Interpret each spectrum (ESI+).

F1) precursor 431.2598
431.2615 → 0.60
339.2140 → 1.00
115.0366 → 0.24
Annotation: Ion formula probably C20H40NaO8+. It comes off at 4.8 min.
Peaks: m/z 115.0366 C3H8NaO3+ | m/z 339.2140 C17H32NaO5+ (C3H8O3 lost) | m/z 431.2615 C20H40NaO8+ (precursor)

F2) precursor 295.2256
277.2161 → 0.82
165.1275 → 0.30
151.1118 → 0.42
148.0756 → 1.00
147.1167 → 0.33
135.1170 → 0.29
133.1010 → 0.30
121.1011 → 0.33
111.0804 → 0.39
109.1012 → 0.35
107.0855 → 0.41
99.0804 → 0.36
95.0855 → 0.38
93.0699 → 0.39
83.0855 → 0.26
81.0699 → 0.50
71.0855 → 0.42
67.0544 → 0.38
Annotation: Ion formula C18H31O3+; adduct and structure open. It comes off at 4.9 min.
Peaks: m/z 67.0544 C5H7+ | m/z 71.0855 C5H11+ | m/z 81.0699 C6H9+ | m/z 83.0855 C6H11+ | m/z 93.0699 C7H9+ | m/z 95.0855 C7H11+ | m/z 99.0804 C6H11O+ | m/z 107.0855 C8H11+ | m/z 109.1012 C8H13+ | m/z 111.0804 C7H11O+ | m/z 121.1011 C9H13+ | m/z 133.1010 C10H13+ | m/z 135.1170 C10H15+ | m/z 147.1167 C11H15+ | m/z 151.1118 C10H15O+ | m/z 165.1275 C11H17O+ | m/z 277.2161 C18H29O2+ (H2O lost)

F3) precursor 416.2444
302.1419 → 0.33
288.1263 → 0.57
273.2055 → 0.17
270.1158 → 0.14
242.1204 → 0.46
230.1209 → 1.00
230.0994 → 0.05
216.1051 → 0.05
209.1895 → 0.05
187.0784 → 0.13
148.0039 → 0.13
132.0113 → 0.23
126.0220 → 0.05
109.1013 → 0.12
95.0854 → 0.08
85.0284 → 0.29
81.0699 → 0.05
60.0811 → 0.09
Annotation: Ion formula probably C21H38NO5S+. This spectrum alone may not be enough to confirm it. It comes off at 4.9 min.
Peaks: m/z 60.0811 C3H10N+ | m/z 81.0699 C6H9+ | m/z 85.0284 C4H5O2+ | m/z 95.0854 C7H11+ | m/z 109.1013 C8H13+ | m/z 126.0220 C2H8NO3S+ | m/z 132.0113 C4H6NO2S+ | m/z 187.0784 C9H15O2S+ | m/z 209.1895 C14H25O+ | m/z 216.1051 C10H18NO2S+ | m/z 230.1209 C11H20NO2S+ | m/z 242.1204 C12H20NO2S+ | m/z 270.1158 C13H20NO3S+ | m/z 273.2055 C15H29O4+ | m/z 288.1263 C13H22NO4S+ | m/z 302.1419 C14H24NO4S+

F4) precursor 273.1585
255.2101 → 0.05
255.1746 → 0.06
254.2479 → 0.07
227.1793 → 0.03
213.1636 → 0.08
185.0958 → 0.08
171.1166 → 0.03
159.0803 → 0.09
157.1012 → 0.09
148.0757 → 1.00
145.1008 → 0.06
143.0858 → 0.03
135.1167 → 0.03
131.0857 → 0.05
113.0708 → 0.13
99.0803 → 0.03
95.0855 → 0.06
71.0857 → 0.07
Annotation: Ion formula probably C16H21N2O2+. It comes off at 4.9 min.
Peaks: m/z 71.0857 C5H11+ | m/z 95.0855 C7H11+ | m/z 113.0708 C5H9N2O+ | m/z 131.0857 C10H11+ | m/z 145.1008 C11H13+ | m/z 148.0757 C9H10NO+ | m/z 157.1012 C12H13+ | m/z 159.0803 C11H11O+ | m/z 185.0958 C13H13O+ (C3H8N2O lost)

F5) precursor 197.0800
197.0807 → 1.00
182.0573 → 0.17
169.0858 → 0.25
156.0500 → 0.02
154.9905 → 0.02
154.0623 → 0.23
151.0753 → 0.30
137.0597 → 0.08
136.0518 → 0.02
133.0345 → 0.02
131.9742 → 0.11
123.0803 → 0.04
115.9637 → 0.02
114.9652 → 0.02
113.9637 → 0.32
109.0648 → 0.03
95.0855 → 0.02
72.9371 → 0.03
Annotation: Ion C10H13O4+, likely [M+H]+ of C10H12O4; structure open. It comes off at 5.0 min.
Peaks: m/z 95.0855 C7H11+ | m/z 109.0648 C7H9O+ (C3H4O3 lost) | m/z 123.0803 C8H11O+ (C2H2O3 lost) | m/z 137.0597 C8H9O2+ (C2H4O2 lost) | m/z 151.0753 C9H11O2+ (CH2O2 lost) | m/z 154.0623 C8H10O3+• | m/z 169.0858 C9H13O3+ (CO lost) | m/z 182.0573 C9H10O4+• | m/z 197.0807 C10H13O4+ (precursor)
Structure candidates for C10H12O4 [M+H]+, most likely first: 2,6-dimethoxy-3,5-dimethylcyclohexa-2,5-diene-1,4-dione, COC1=C(C)C(=O)C(C)=C(OC)C1=O, p=0.07 | Aurantiogliocladin, COC1=C(OC)C(=O)C(C)=C(C)C1=O, p=0.05 | 4,5-dimethoxy-3,6-dimethylcyclohexa-3,5-diene-1,2-dione, COC1=C(C)C(=O)C(=O)C(C)=C1OC, p=0.04 | other, p=0.84

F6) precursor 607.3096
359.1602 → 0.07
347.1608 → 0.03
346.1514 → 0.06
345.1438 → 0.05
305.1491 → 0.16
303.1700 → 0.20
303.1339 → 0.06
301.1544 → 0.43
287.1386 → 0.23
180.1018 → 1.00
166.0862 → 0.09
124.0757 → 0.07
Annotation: Ion formula probably C33H43N4O7+. It comes off at 5.0 min.
Peaks: m/z 124.0757 C7H10NO+ | m/z 166.0862 C9H12NO2+ | m/z 180.1018 C10H14NO2+ | m/z 287.1386 C16H19N2O3+ | m/z 301.1544 C17H21N2O3+ | m/z 303.1339 C16H19N2O4+ | m/z 303.1700 C17H23N2O3+ | m/z 305.1491 C16H21N2O4+ | m/z 345.1438 C18H21N2O5+ | m/z 359.1602 C19H23N2O5+

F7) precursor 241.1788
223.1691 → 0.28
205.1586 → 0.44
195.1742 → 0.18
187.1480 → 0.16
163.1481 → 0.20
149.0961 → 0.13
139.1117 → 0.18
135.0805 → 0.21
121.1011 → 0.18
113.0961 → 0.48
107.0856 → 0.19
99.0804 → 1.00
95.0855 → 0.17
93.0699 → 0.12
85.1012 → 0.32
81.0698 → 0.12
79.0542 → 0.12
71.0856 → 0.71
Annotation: A weak lead: FA 14:2;O, C14H24O3, [M+H]+. It comes off at 5.0 min.
Peaks: m/z 71.0856 C5H11+ | m/z 79.0542 C6H7+ | m/z 81.0698 C6H9+ | m/z 85.1012 C6H13+ | m/z 93.0699 C7H9+ | m/z 95.0855 C7H11+ | m/z 99.0804 C6H11O+ | m/z 107.0856 C8H11+ | m/z 113.0961 C7H13O+ | m/z 121.1011 C9H13+ | m/z 139.1117 C9H15O+ | m/z 163.1481 C12H19+ (C2H6O3 lost) | m/z 187.1480 C14H19+ (3 H2O lost) | m/z 195.1742 C13H23O+ (CH2O2 lost) | m/z 205.1586 C14H21O+ (2 H2O lost) | m/z 223.1691 C14H23O2+ (H2O lost)

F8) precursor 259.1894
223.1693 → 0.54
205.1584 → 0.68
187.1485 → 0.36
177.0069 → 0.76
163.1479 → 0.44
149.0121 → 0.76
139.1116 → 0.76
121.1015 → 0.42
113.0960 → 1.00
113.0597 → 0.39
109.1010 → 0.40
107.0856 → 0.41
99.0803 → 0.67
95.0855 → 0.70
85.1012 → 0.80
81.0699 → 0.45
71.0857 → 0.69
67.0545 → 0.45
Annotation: A weak lead: FA 14:1;O2, C14H26O4, [M+H]+. It comes off at 5.0 min.
Peaks: m/z 67.0545 C5H7+ | m/z 71.0857 C5H11+ | m/z 81.0699 C6H9+ | m/z 85.1012 C6H13+ | m/z 95.0855 C7H11+ | m/z 99.0803 C6H11O+ | m/z 107.0856 C8H11+ | m/z 109.1010 C8H13+ | m/z 113.0597 C6H9O2+ | m/z 113.0960 C7H13O+ | m/z 121.1015 C9H13+ | m/z 139.1116 C9H15O+ | m/z 163.1479 C12H19+ (C2H8O4 lost) | m/z 187.1485 C14H19+ (H8O4 lost) | m/z 205.1584 C14H21O+ (3 H2O lost) | m/z 223.1693 C14H23O2+ (2 H2O lost)

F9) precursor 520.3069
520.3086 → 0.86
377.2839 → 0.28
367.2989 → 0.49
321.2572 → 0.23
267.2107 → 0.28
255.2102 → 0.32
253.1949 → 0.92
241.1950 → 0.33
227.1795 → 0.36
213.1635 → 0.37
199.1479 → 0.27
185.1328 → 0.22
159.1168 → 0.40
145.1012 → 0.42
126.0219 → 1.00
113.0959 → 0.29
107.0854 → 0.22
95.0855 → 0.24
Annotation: Ion formula probably C29H46NO5S+. It comes off at 5.0 min.
Peaks: m/z 95.0855 C7H11+ | m/z 107.0854 C8H11+ | m/z 113.0959 C7H13O+ | m/z 126.0219 C2H8NO3S+ | m/z 145.1012 C11H13+ | m/z 159.1168 C12H15+ | m/z 185.1328 C14H17+ | m/z 199.1479 C15H19+ | m/z 213.1635 C16H21+ | m/z 227.1795 C17H23+ | m/z 241.1950 C18H25+ | m/z 253.1949 C19H25+ | m/z 255.2102 C19H27+ | m/z 267.2107 C20H27+ | m/z 321.2572 C24H33+ | m/z 367.2989 C26H39O+ | m/z 377.2839 C27H37O+ | m/z 520.3086 C29H46NO5S+ (precursor)

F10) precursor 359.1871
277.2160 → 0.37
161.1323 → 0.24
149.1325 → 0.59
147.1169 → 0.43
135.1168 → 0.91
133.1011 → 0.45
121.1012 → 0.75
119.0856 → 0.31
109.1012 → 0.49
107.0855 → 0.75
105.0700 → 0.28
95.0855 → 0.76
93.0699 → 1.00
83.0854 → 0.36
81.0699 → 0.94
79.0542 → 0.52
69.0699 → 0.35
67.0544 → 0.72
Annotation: By mass alone: 161.1323 C12H17+, 149.1325 C11H17+, 147.1169 C11H15+, 135.1168 C10H15+, 133.1011 C10H13+, 121.1012 C9H13+, 119.0856 C9H11+, 109.1012 C8H13+, 107.0855 C8H11+, 105.0700 C8H9+, 95.0855 C7H11+, 93.0699 C7H9+, 83.0854 C6H11+, 81.0699 C6H9+, 79.0542 C6H7+, 69.0699 C5H9+, 67.0544 C5H7+. Ranked ion formulas (unconfirmed): C18H31O5S+, score 0.46; C21H28ClN2O+, score 0.19. It comes off at 5.0 min.

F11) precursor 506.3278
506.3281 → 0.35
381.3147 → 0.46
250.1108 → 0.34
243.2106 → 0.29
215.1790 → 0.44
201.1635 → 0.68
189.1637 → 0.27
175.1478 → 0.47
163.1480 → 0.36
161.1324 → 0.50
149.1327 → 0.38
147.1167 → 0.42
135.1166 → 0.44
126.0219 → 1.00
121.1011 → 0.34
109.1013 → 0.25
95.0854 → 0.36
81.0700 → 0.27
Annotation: Tentatively 3alpha,7alpha-dihydroxy-5beta-cholestan-26-oyl taurine, CC(CCCC(C)C1CCC2C3C(O)CC4CC(O)CCC4(C)C3CCC12C)C(=O)NCCS(=O)(=O)O or a related isomer (C29H51NO6S, [M+H-2H2O]+). It comes off at 5.1 min.
Peaks: m/z 81.0700 C6H9+ | m/z 95.0854 C7H11+ | m/z 109.1013 C8H13+ | m/z 121.1011 C9H13+ | m/z 126.0219 C2H8NO3S+ | m/z 135.1166 C10H15+ | m/z 147.1167 C11H15+ | m/z 149.1327 C11H17+ | m/z 161.1324 C12H17+ | m/z 163.1480 C12H19+ | m/z 175.1478 C13H19+ | m/z 189.1637 C14H21+ | m/z 201.1635 C15H21+ | m/z 215.1790 C16H23+ | m/z 243.2106 C18H27+ | m/z 250.1108 C10H20NO4S+ | m/z 381.3147 C27H41O+ | m/z 506.3281 C29H48NO4S+ (precursor)
Structure candidates for C29H51NO6S [M+H-2H2O]+, most likely first: 3alpha,7alpha-dihydroxy-5beta-cholestan-26-oyl taurine, CC(CCCC(C)C1CCC2C3C(O)CC4CC(O)CCC4(C)C3CCC12C)C(=O)NCCS(=O)(=O)O, p=0.30 | other, p=0.70

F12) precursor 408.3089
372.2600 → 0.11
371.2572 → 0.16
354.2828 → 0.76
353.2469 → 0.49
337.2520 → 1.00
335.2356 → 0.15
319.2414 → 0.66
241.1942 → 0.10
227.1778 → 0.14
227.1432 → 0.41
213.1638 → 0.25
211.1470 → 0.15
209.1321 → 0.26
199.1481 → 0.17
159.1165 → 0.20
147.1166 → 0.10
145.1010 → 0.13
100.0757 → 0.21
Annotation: Tentatively CC(CCC(N)=O)C1CCC2C3C(O)CC4CC(O)CCC4(C)C3CC(O)C12C or a related isomer (C24H41NO4, [M+H]+). Class: Steroids and steroid derivatives. It comes off at 5.1 min.
Peaks: m/z 100.0757 C5H10NO+ | m/z 145.1010 C11H13+ | m/z 147.1166 C11H15+ | m/z 159.1165 C12H15+ | m/z 199.1481 C15H19+ | m/z 209.1321 C16H17+ | m/z 213.1638 C16H21+ | m/z 319.2414 C24H31+ (H11NO4 lost) | m/z 337.2520 C24H33O+ (H9NO3 lost)
Structure candidates for C24H41NO4 [M+H]+, most likely first: CC(CCC(N)=O)C1CCC2C3C(O)CC4CC(O)CCC4(C)C3CC(O)C12C, p=0.40 | CC(CCC(=O)O)C1CCC2C3C(O)CC4CC(N)CCC4(C)C3CC(O)C12C, p=0.05 | other, p=0.55

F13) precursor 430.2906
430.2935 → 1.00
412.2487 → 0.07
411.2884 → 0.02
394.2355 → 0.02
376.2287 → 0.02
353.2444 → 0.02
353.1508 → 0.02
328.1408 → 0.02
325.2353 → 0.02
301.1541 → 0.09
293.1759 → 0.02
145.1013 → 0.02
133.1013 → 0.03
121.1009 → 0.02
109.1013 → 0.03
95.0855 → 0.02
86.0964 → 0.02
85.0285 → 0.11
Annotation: Ion C24H41NNaO4+, likely [M+Na]+ of C24H41NO4; structure open. Class: Steroids and steroid derivatives. Another ion of the same compound would help confirm this. It comes off at 5.1 min.
Peaks: m/z 85.0285 C4H5O2+ | m/z 86.0964 C5H12N+ | m/z 95.0855 C7H11+ | m/z 109.1013 C8H13+ | m/z 121.1009 C9H13+ | m/z 133.1013 C10H13+ | m/z 145.1013 C11H13+ | m/z 325.2353 C17H34NaO4+ | m/z 353.2444 C22H34NaO2+ (C2H7NO2 lost) | m/z 430.2935 C24H41NNaO4+ (precursor)

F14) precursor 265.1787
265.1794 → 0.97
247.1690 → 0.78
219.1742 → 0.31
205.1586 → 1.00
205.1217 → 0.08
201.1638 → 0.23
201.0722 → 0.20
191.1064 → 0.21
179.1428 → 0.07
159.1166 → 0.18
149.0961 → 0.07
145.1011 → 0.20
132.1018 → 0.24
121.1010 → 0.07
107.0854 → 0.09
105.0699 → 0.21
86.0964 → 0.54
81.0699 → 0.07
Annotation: Mass differences fit H2O to 247.1690, CH2O2 to 219.1742, C2H4O2 to 205.1586, CH2O2 + H2O to 201.1638. By mass alone: 159.1166 C12H15+, 149.0961 C10H13O+, 145.1011 C11H13+, 121.1010 C9H13+, 107.0854 C8H11+, 105.0699 C8H9+, 86.0964 C5H12N+, 81.0699 C6H9+. It comes off at 5.1 min.

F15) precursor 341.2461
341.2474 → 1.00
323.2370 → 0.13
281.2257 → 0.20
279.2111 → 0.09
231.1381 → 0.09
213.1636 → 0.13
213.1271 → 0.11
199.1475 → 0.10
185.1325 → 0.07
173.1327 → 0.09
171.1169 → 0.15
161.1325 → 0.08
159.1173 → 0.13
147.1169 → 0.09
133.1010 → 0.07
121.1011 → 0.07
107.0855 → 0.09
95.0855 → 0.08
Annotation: Ion C23H33O2+, likely [M+H-2H2O]+ of C23H36O4; structure open. Class: Steroids and steroid derivatives. It comes off at 5.2 min.
Peaks: m/z 95.0855 C7H11+ | m/z 107.0855 C8H11+ | m/z 121.1011 C9H13+ | m/z 133.1010 C10H13+ | m/z 147.1169 C11H15+ | m/z 159.1173 C12H15+ | m/z 161.1325 C12H17+ | m/z 171.1169 C13H15+ | m/z 173.1327 C13H17+ | m/z 185.1325 C14H17+ | m/z 199.1475 C15H19+ | m/z 213.1271 C15H17O+ | m/z 213.1636 C16H21+ | m/z 231.1381 C15H19O2+ | m/z 279.2111 C21H27+ (C2H6O2 lost) | m/z 281.2257 C21H29+ (C2H4O2 lost) | m/z 323.2370 C23H31O+ (H2O lost) | m/z 341.2474 C23H33O2+ (precursor)
Structure candidates for C23H36O4 [M+H-2H2O]+, most likely first: CC(CC(=O)O)C1CCC2C3C=CC4CC(O)CCC4(C)C3CC(O)C12C, p=0.08 | CC(CC(=O)O)C1C=CC2C3C(O)CC4CC(O)CCC4(C)C3CCC12C (in silico), p=0.03 | other, p=0.89

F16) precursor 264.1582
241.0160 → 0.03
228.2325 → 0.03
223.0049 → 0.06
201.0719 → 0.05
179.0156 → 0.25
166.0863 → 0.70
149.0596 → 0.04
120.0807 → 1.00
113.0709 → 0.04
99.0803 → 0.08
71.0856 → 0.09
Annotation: Tentatively 2-(4-methylpentanoylamino)-3-phenylpropanoic acid, CC(C)CCC(=O)NC(Cc1ccccc1)C(=O)O or a related isomer (C15H21NO3, [M+H]+). Class: Carboxylic acids and derivatives. It comes off at 5.3 min.
Peaks: m/z 71.0856 C5H11+ | m/z 99.0803 C6H11O+ | m/z 120.0807 C8H10N+ | m/z 149.0596 C9H9O2+ | m/z 166.0863 C9H12NO2+ (C6H10O lost)
Structure candidates for C15H21NO3 [M+H]+, most likely first: Phe-C6:0, CCCCCC(=O)NC(Cc1ccccc1)C(=O)O, p=0.10 | 2-(4-methylpentanoylamino)-3-phenylpropanoic acid, CC(C)CCC(=O)NC(Cc1ccccc1)C(=O)O, p=0.07 | other, p=0.83

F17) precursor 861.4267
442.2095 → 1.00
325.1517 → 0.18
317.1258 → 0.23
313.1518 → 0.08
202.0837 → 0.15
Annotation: Ion formula probably C50H58N6NaO6+. It comes off at 5.3 min.
Peaks: m/z 202.0837 C10H13NNaO2+ | m/z 313.1518 C16H22N2NaO3+ | m/z 317.1258 C18H18N2NaO2+

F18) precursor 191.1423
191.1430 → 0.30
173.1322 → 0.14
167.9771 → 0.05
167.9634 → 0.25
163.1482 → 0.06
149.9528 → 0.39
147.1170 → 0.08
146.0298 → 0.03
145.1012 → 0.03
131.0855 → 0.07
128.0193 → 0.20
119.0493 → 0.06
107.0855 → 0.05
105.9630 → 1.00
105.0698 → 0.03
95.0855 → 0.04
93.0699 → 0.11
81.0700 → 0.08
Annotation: Ion formula probably C13H19O+. Some main peaks are unassigned, so the spectrum may be mixed. It comes off at 5.4 min.

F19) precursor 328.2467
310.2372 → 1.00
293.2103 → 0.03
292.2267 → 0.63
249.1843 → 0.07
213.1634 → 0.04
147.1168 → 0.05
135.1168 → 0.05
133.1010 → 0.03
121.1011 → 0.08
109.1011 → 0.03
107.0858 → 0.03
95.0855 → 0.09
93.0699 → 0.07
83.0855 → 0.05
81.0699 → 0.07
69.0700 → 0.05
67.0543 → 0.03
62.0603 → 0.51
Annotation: A weak lead: NAE 16:2;O2, C18H33NO4, [M+H]+. It comes off at 5.5 min.
Peaks: m/z 62.0603 C2H8NO+ | m/z 69.0700 C5H9+ | m/z 81.0699 C6H9+ | m/z 83.0855 C6H11+ | m/z 93.0699 C7H9+ | m/z 95.0855 C7H11+ | m/z 121.1011 C9H13+ | m/z 135.1168 C10H15+ | m/z 147.1168 C11H15+ | m/z 249.1843 C16H25O2+ (C2H9NO2 lost) | m/z 292.2267 C18H30NO2+ (2 H2O lost) | m/z 310.2372 C18H32NO3+ (H2O lost)

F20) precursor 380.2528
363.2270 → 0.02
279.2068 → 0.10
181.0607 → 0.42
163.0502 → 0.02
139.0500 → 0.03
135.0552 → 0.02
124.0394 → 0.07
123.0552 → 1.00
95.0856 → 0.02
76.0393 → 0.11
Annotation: Ion formula probably C20H34N3O4+. It comes off at 5.5 min.
Peaks: m/z 76.0393 C2H6NO2+ | m/z 123.0552 C6H7N2O+ | m/z 124.0394 C6H6NO2+ | m/z 181.0607 C8H9N2O3+ | m/z 279.2068 C16H27N2O2+

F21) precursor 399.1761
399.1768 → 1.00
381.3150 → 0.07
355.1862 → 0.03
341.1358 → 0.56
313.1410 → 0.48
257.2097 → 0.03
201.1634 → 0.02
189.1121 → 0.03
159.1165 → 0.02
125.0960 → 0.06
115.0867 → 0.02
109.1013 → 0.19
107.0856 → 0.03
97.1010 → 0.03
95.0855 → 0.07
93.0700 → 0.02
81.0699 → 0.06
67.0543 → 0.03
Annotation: Ion formula probably C21H28NaO6+. It comes off at 5.5 min.
Peaks: m/z 67.0543 C5H7+ | m/z 81.0699 C6H9+ | m/z 93.0700 C7H9+ | m/z 95.0855 C7H11+ | m/z 97.1010 C7H13+ | m/z 107.0856 C8H11+ | m/z 109.1013 C8H13+ | m/z 125.0960 C8H13O+ | m/z 159.1165 C12H15+ | m/z 189.1121 C9H17O4+ | m/z 201.1634 C15H21+ | m/z 313.1410 C17H22NaO4+ (C4H6O2 lost) | m/z 341.1358 C18H22NaO5+ (C3H6O lost) | m/z 399.1768 C21H28NaO6+ (precursor)

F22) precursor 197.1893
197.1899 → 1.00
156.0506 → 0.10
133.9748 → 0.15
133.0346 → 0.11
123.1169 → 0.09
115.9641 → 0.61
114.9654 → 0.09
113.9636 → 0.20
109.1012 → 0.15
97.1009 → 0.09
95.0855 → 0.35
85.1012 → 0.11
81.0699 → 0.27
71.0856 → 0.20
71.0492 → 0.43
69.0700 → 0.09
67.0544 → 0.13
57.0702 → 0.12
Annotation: Ion formula C13H25O+; adduct and structure open. Possibly formed in the source. It comes off at 5.6 min.
Peaks: m/z 57.0702 C4H9+ | m/z 67.0544 C5H7+ | m/z 69.0700 C5H9+ | m/z 71.0492 C4H7O+ | m/z 71.0856 C5H11+ | m/z 81.0699 C6H9+ | m/z 85.1012 C6H13+ | m/z 95.0855 C7H11+ | m/z 97.1009 C7H13+ | m/z 109.1012 C8H13+ (C5H12O lost) | m/z 123.1169 C9H15+ (C4H10O lost) | m/z 197.1899 C13H25O+ (precursor)

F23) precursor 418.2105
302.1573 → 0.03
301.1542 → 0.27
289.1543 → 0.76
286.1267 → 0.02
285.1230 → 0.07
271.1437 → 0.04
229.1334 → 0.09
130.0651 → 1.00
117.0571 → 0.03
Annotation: Ion C25H28N3O3+, likely [M+H]+ of C25H27N3O3; structure open. It comes off at 5.7 min.
Peaks: m/z 130.0651 C9H8N+ | m/z 229.1334 C14H17N2O+ | m/z 285.1230 C16H17N2O3+ | m/z 289.1543 C16H21N2O3+ | m/z 301.1542 C17H21N2O3+

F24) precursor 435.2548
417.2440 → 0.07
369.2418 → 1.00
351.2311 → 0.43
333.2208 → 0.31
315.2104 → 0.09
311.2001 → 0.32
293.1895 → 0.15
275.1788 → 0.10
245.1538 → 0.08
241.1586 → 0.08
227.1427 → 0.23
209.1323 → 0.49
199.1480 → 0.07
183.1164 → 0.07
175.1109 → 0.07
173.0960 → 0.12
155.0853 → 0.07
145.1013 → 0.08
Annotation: Ranked ion formulas (unconfirmed): C25H39O4S+, score 0.54. If C25H39O4S+: fragments: 369.2418 C24H33O3+, 351.2311 C24H31O2+, 333.2208 C24H29O+, 315.2104 C24H27+, 311.2001 C21H27O2+, 245.1538 C16H21O2+, 241.1586 C17H21O+, 227.1427 C16H19O+, 209.1323 C16H17+, 199.1480 C15H19+, 183.1164 C14H15+, 175.1109 C12H15O+, 173.0960 C12H13O+, 155.0853 C12H11+, 145.1013 C11H13+. It comes off at 5.8 min.

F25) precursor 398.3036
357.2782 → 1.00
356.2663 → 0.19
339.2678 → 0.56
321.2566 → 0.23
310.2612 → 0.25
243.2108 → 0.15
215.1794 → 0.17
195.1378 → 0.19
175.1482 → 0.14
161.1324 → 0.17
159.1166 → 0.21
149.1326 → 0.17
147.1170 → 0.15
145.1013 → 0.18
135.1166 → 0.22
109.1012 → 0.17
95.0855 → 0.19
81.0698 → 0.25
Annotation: Ion formula probably C26H40NO2+. It comes off at 5.9 min.
Peaks: m/z 81.0698 C6H9+ | m/z 95.0855 C7H11+ | m/z 109.1012 C8H13+ | m/z 135.1166 C10H15+ | m/z 145.1013 C11H13+ | m/z 147.1170 C11H15+ | m/z 149.1326 C11H17+ | m/z 159.1166 C12H15+ | m/z 161.1324 C12H17+ | m/z 175.1482 C13H19+ | m/z 195.1378 C12H19O2+ | m/z 215.1794 C16H23+ | m/z 243.2108 C18H27+ | m/z 321.2566 C24H33+ (C2H7NO2 lost) | m/z 339.2678 C24H35O+ (C2H5NO lost) | m/z 357.2782 C24H37O2+ (C2H3N lost)
Structure candidates for C26H43NO4 [M+H-2H2O]+, most likely first: CC(=O)NC1CC2CC(O)CCC2(C)C2CCC3(C)C(C(C)CCC(=O)O)CCC3C12, p=0.10 | CC(=O)NC1CCC2(C)C(C1)CC(O)C1C2CCC2(C)C(C(C)CCC(=O)O)CCC12 (in silico), p=0.07 | other, p=0.83

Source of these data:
Organism or sample type: Panthera tigris
MS platform: Q Exactive
Preparation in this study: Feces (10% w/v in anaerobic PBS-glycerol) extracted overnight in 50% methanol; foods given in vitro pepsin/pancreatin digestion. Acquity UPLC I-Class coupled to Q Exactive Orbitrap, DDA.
Method: LC-MS/MS, Q Exactive, DDA
Extract: 50% methanol
Material: feces
Project: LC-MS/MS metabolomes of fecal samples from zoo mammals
